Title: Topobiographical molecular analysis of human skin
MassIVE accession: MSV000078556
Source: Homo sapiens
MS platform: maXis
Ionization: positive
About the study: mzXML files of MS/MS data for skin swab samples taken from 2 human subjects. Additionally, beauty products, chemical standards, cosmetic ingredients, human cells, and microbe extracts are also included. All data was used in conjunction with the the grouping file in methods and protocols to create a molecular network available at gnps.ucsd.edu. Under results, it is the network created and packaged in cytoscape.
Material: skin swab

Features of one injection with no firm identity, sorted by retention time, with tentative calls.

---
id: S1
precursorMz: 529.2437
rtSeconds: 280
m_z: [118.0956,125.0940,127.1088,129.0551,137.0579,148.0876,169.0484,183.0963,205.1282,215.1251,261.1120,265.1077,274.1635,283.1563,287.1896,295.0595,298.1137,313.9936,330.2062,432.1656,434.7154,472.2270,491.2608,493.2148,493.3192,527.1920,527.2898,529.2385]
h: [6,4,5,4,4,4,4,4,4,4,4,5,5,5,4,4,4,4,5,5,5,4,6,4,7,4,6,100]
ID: Best ion formula, uncertain: C24H42KO10+. This ion alone may not settle the call.

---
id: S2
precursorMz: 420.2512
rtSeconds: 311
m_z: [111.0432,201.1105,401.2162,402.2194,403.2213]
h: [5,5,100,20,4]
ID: Best ion formula, uncertain: C18H40NNaO6P+. This ion alone may not settle the call. Much of the strong signal is not assigned to this ion.

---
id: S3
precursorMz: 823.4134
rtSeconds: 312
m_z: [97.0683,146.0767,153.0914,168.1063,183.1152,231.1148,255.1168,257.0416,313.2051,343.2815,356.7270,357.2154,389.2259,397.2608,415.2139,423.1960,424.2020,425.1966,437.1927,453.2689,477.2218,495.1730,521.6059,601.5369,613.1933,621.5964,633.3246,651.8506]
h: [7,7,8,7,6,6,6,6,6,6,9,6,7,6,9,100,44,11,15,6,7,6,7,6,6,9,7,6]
assignment: [null,null,"C9H13O2+",null,null,null,null,null,null,"C20H39O4+",null,null,null,"C22H37O6+",null,null,null,null,null,"C21H41O10+",null,"C20H31O14+",null,null,null,null,null,null]
ID: Tentatively (AA-BD)2 cylic, O=C1CCCCC(=O)OCCCCOC(=O)CCCCC(=O)OCCCCO1 or a related isomer (C20H32O8, [2M+Na]+). This ion alone may not settle the call. (p = 0.51)

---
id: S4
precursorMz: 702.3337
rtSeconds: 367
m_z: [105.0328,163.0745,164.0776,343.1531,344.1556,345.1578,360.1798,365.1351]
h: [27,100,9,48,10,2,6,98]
assignment: ["C7H5O+","C10H11O2+",null,"C20H23O5+",null,null,"C20H26NO5+","C22H21O5+"]
ID: Best ion formula, uncertain: C40H48NO10+. This ion alone may not settle the call. (p = 0.61)

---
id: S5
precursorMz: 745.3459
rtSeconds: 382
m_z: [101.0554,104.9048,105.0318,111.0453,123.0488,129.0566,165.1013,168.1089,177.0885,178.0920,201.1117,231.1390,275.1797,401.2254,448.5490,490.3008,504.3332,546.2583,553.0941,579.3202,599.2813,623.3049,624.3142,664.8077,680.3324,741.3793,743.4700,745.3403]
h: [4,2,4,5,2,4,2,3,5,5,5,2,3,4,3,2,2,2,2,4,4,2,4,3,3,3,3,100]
assignment: [null,null,null,"C6H7O2+",null,null,null,null,null,null,"C10H17O4+","C15H19O2+","C21H23+",null,null,null,null,null,null,"C33H48NaO7+",null,null,null,null,null,null,null,"precursor"]
ID: Ion C37H54NaO14+, likely [M+Na]+ of C37H54O14; structure open. This ion alone may not settle the call. (p = 0.81)

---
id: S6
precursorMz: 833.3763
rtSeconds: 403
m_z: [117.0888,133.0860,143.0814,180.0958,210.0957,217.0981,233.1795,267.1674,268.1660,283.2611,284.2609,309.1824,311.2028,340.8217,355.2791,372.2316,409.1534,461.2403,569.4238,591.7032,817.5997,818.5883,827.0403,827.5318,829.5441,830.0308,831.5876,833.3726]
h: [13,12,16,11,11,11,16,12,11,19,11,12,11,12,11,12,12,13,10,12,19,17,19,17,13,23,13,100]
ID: Best ion formula, uncertain: C41H62KO15+. This ion alone may not settle the call.
